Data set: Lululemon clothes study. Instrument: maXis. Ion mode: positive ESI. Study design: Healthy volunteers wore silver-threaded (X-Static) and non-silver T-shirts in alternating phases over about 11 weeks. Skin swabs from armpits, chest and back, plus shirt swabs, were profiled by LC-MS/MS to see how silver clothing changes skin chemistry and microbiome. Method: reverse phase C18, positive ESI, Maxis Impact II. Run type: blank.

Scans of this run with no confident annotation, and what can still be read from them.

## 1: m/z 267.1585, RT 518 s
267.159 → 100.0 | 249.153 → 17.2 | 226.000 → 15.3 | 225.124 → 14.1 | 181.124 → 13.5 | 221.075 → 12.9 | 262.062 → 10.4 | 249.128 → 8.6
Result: The ion is C15H23O4+. A better scan would help confirm this.

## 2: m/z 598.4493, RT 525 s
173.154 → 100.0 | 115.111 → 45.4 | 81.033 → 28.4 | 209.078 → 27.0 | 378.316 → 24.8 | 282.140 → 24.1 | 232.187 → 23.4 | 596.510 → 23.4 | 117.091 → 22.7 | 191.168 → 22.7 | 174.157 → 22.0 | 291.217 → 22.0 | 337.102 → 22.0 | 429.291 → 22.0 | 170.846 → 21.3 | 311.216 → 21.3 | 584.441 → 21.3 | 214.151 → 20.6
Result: Best ion formula, uncertain: C30H64NO10+. A better scan would help confirm this. (p = 0.72).
Fragment ions: 584.441 = C29H62NO10+ loss of CH2; 291.217 = C15H31O5+; 209.078 = C11H13O4+; 173.154 = C10H21O2+; 117.091 = C6H13O2+; 115.111 = C7H15O+; 81.033 = C5H5O+

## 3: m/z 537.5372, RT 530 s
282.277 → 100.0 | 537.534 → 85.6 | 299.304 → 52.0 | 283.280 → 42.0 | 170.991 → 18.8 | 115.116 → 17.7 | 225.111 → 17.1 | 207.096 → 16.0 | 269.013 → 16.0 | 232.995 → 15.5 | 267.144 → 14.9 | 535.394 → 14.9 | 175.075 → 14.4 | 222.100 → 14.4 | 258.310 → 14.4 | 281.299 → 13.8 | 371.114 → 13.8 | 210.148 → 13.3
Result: Best ion formula, uncertain: C34H69N2O2+.

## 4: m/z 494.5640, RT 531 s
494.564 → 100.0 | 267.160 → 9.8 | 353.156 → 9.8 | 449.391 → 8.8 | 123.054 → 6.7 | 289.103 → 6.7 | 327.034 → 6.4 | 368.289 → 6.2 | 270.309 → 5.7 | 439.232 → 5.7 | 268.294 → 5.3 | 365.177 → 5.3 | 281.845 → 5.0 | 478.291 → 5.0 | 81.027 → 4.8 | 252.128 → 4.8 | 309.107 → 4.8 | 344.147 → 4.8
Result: Best ion formula, uncertain: C34H72N+. A better scan would help confirm this.

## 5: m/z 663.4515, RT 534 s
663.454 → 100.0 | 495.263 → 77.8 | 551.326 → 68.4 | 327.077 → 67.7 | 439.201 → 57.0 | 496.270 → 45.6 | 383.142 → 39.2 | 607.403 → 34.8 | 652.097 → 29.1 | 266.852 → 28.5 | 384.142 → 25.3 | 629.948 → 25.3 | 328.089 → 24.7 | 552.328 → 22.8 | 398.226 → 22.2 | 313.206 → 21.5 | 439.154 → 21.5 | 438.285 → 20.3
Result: [M+H]+ of C42H63O4P; a weak lead is Tris(2,4-di-tert-butylphenyl)phosphate, CC(C)(C)c1ccc(OP(=O)(Oc2ccc(C(C)(C)C)cc2C(C)(C)C)Oc2ccc(C(C)(C)C)cc2C(C)(C)C)c(C(C)(C)C)c1 or something close to it.

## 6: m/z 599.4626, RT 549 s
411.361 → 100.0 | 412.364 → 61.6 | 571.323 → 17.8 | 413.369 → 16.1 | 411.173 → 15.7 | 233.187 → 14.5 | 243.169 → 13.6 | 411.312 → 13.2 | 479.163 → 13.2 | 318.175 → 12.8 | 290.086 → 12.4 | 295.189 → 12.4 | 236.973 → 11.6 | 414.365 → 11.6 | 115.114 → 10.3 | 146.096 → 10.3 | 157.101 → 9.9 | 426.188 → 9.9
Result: Best ion formula, uncertain: C38H63O5+. A better scan would help confirm this. Some main peaks are unassigned, so the spectrum may be mixed.

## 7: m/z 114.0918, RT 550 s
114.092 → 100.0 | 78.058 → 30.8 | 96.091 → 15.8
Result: The ion is C6H12NO+. A better scan would help confirm this.

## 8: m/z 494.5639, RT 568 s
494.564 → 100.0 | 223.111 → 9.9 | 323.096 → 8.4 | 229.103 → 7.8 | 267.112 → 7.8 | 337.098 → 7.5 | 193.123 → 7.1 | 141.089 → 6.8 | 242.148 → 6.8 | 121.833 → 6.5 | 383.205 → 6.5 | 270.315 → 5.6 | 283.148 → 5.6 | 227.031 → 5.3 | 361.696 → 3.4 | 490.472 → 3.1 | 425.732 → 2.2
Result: Best ion formula, uncertain: C34H72N+. A better scan would help confirm this.

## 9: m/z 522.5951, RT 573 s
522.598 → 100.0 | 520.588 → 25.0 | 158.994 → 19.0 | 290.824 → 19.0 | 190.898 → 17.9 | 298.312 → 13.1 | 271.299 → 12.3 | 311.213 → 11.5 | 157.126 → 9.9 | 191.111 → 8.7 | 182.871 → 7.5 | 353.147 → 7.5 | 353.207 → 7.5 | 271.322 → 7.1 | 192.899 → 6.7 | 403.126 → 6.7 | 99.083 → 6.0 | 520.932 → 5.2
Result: Best ion formula, uncertain: C36H76N+. A better scan would help confirm this.

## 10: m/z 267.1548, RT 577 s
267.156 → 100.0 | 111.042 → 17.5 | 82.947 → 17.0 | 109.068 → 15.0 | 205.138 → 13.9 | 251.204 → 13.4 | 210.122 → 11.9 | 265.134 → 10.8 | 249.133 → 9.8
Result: Best ion formula, uncertain: C13H24NaO4+. A better scan would help confirm this.

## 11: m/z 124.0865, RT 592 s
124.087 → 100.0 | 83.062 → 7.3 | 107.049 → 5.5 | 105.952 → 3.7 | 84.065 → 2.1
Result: Best ion formula, uncertain: C6H10N3+.

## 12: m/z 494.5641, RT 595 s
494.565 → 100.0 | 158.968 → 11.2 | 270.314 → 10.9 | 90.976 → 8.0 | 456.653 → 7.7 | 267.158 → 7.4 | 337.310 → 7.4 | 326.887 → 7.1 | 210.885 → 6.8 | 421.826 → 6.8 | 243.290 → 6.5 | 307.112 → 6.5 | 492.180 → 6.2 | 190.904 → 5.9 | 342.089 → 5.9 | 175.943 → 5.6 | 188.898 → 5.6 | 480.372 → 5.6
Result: Best ion formula, uncertain: C34H72N+. A better scan would help confirm this.

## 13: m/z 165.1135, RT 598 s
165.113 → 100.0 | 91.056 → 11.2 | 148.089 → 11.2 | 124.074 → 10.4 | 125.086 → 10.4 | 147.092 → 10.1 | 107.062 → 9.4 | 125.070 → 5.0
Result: Likely formula C8H12N4 ([M+H]+, ion C8H13N4+). (p = 0.73).
Fragment ions: 165.113 = C8H13N4+ (precursor); 148.089 = C8H10N3+ loss of NH3; 107.062 = C6H7N2+ loss of C2H6N2
Structure candidates for C8H12N4 [M+H]+, most likely first: 2-(benzylamino)guanidine, NC(N)=NNCc1ccccc1 0.20; 4,6-dimethyl-N-prop-2-enyl-1,3,5-triazin-2-amine, C=CCNc1nc(C)nc(C)n1 0.06; 5-ethanimidoyl-2,6-dimethylpyrimidin-4-amine, CC(=N)c1c(C)nc(C)nc1N 0.04; none of these 0.70

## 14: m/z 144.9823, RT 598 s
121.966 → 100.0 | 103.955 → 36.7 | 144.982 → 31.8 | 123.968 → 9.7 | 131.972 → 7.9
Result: Likely inorganic or metal-containing ion. (p = 0.80)

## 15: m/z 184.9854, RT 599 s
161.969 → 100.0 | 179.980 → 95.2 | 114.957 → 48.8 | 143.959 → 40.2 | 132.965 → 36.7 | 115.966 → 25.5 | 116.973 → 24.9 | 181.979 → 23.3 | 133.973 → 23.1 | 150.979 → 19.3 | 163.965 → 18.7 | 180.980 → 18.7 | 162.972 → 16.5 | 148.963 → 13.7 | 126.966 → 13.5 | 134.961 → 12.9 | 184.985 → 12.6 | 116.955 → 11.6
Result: Likely inorganic or metal-containing ion. A better scan would help confirm this. (p = 0.78)

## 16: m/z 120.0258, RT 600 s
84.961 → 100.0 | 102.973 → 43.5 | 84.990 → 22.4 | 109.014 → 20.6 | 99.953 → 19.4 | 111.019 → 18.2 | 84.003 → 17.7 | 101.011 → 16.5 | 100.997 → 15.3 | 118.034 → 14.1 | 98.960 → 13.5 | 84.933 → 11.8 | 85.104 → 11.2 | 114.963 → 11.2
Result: Likely inorganic or metal-containing ion. A better scan would help confirm this. (p = 0.66)
